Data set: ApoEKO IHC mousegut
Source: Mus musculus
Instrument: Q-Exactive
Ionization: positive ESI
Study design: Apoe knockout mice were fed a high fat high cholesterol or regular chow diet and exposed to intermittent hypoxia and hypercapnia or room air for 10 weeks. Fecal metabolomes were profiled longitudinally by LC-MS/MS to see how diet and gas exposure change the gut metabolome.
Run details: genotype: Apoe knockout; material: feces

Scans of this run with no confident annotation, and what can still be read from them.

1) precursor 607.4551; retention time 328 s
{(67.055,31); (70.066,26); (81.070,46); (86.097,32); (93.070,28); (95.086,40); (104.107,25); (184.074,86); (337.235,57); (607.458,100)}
Low-mass fragments fit 104.107 C5H14NO+, 95.086 C7H11+, 93.070 C7H9+, 86.097 C5H12N+, 81.070 C6H9+, 70.066 C4H8N+, 67.055 C5H7+. Possible markers: 104.107 (choline), 70.066 (proline immonium). No formula scored well. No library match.

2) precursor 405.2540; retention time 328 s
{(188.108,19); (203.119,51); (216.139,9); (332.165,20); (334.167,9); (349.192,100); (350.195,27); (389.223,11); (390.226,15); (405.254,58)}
Precursor loses C4H8 to 349.192. Candidate ion formulas, none certain: C26H33N2O2+ (score 0.90, explains 77%). Top candidate: [M+H]+ of C26H32N2O2. Under C26H33N2O2+: fragment formulas: 389.223 C25H29N2O2+, 349.192 C22H25N2O2+, 332.165 C22H22NO2+, 216.139 C14H18NO+, 203.119 C12H15N2O+, 188.108 C12H14NO+. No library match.

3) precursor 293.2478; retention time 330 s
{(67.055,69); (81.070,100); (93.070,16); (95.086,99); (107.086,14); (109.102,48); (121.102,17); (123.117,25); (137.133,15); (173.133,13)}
A weak lead: FA 18:3 methyl ester, C19H32O2, [M+H]+.
Peak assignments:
  67.055 = C5H7+
  81.070 = C6H9+
  93.070 = C7H9+
  95.086 = C7H11+
  107.086 = C8H11+
  109.102 = C8H13+
  121.102 = C9H13+
  123.117 = C9H15+
  137.133 = C10H17+

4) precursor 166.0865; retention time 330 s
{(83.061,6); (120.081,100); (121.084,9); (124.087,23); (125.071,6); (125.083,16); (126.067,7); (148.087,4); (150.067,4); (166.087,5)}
[M+H]+ of C9H11NO2, probably Phenylalanine, NC(Cc1ccccc1)C(=O)O. Likely class: Carboxylic acids and derivatives.
Chance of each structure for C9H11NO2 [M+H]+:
  Phenylalanine, NC(Cc1ccccc1)C(=O)O, p=0.89
  none of these, p=0.11
Peak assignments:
  120.081 = C8H10N+ phenylalanine immonium
  166.087 = C9H12NO2+ (precursor)

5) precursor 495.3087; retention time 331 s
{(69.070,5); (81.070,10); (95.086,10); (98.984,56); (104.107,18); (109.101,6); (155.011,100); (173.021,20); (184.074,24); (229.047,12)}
Ion C24H48O8P+, likely [M+H]+ of C24H47O8P; structure open. Likely class: Glycerophospholipids.
Peak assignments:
  69.070 = C5H9+
  81.070 = C6H9+
  95.086 = C7H11+
  98.984 = H4O4P+
  109.101 = C8H13+
  155.011 = C3H8O5P+
  173.021 = C3H10O6P+
  184.074 = C9H12O4+•
  229.047 = C6H14O7P+

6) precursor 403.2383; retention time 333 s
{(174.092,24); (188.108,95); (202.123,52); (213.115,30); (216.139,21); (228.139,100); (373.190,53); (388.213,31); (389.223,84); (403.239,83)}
Possibly a dimer of the ion at 202.123. Candidate ion formulas, none certain: C26H31N2O2+ (score 0.61, explains 73%). Top candidate: [M+H]+ of C26H30N2O2. Under C26H31N2O2+: assigned ions: 389.223 C25H29N2O2+, 228.139 C15H18NO+, 216.139 C14H18NO+, 202.123 C13H16NO+, 188.108 C12H14NO+, 174.092 C11H12NO+. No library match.

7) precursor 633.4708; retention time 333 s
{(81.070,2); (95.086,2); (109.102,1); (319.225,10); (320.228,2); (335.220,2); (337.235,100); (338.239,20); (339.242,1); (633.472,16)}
Ion C36H66NaO7+, likely [M+Na]+ of C36H66O7; structure open.
Chance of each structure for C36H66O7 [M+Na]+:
  CCCCCC=CCC(O)C(O)CCCCCCCC(=O)OC(CCCCCCCC(=O)O)C(O)CC=CCCCCC (in silico), p=0.06
  CCCCCC=CCC(O)C(O)CCCCCCCC(=O)OC(CC=CCCCCC)C(O)CCCCCCCC(=O)O (in silico), p=0.03
  CCCCCCC(O)CC=CCCCCCCC(O)C(=O)OC(CCCCCCC=CCC(O)CCCCCC)C(=O)O (in silico), p=0.03
  none of these, p=0.88
Peak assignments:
  319.225 = C18H32NaO3+
  337.235 = C18H34NaO4+
  633.472 = C36H66NaO7+ (precursor)

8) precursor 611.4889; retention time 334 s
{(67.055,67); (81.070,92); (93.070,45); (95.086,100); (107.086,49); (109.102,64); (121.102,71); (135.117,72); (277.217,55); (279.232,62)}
Tentative composition C36H67O7+.
Chance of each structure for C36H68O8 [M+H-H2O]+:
  CCCCCC=CCC(O)C(O)CCCCCCCC(=O)OC(CCCCCCCC(=O)O)C(O)CCCCCCCCO (in silico), p=0.07
  CCCCCC=CCC(O)C(O)CCCCCCCC(=O)OC(CCCCCCCC(=O)O)C(O)CC(O)CCCCCC (in silico), p=0.06
  none of these, p=0.87
Peak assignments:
  67.055 = C5H7+
  81.070 = C6H9+
  93.070 = C7H9+
  95.086 = C7H11+
  107.086 = C8H11+
  109.102 = C8H13+
  121.102 = C9H13+
  135.117 = C10H15+
  277.217 = C18H29O2+
  279.232 = C18H31O2+

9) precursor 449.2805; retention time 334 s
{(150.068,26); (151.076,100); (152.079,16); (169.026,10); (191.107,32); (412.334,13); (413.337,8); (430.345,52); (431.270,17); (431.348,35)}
Tentative composition C28H37N2O3+. A better scan would help confirm this.
Peak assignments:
  150.068 = C9H10O2+•
  151.076 = C9H11O2+
  191.107 = C12H15O2+
  431.270 = C28H35N2O2+ (H2O lost)

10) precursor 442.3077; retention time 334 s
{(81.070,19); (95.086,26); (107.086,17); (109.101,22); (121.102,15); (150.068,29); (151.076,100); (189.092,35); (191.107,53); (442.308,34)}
Candidate ion formulas, none certain: C26H40N3O3+ (score 0.66, explains 90%). Top candidate: [M+H]+ of C26H39N3O3. Under C26H40N3O3+: fragments: 191.107 C12H15O2+, 189.092 C12H13O2+, 151.076 C9H11O2+, 121.102 C9H13+, 109.101 C8H13+, 107.086 C8H11+, 95.086 C7H11+, 81.070 C6H9+. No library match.

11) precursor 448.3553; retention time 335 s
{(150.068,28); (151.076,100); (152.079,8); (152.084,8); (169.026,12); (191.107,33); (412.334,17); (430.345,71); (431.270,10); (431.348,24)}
Precursor loses H2O to 430.345, 2 H2O to 412.334. Candidate ion formulas, none certain: C24H51NO4P+ (score 0.36, explains 71%). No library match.

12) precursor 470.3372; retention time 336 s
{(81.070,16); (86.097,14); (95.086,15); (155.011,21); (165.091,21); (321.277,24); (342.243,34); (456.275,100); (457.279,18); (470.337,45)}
Low-mass fragments fit 95.086 C7H11+, 86.097 C5H12N+, 81.070 C6H9+. No formula scored well. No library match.

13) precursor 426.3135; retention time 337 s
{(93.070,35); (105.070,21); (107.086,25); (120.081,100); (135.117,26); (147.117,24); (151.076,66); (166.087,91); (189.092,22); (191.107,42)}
Low-mass fragments fit 147.117 C11H15+, 135.117 C10H15+, 120.081 C8H10N+, 107.086 C8H11+, 105.070 C8H9+, 93.070 C7H9+. Possible markers: 120.081 (phenylalanine immonium). Candidate ion formulas, none certain: C24H45NO3P+ (score 0.45, explains 100%). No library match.

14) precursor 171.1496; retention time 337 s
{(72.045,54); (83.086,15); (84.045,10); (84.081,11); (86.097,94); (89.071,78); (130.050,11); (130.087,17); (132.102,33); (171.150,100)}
Ion C9H19N2O+, likely [M+H]+ of C9H18N2O; structure open.
Chance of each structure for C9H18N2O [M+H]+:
  3-Cyclohexyl-1,1-dimethylurea, CN(C)C(=O)NC1CCCCC1, p=0.44
  none of these, p=0.56
Peak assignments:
  72.045 = C3H6NO+ (C6H13N lost)
  83.086 = C6H11+ (C3H8N2O lost)
  84.045 = C4H6NO+ (C5H13N lost)
  84.081 = C5H10N+ (C4H9NO lost)
  86.097 = C5H12N+ (C4H7NO lost)
  89.071 = C3H9N2O+ (C6H10 lost)
  171.150 = C9H19N2O+ (precursor)

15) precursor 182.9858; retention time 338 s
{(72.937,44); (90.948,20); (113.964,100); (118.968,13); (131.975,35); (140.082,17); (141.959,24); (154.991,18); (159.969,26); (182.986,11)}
Likely inorganic or metal-containing ion.
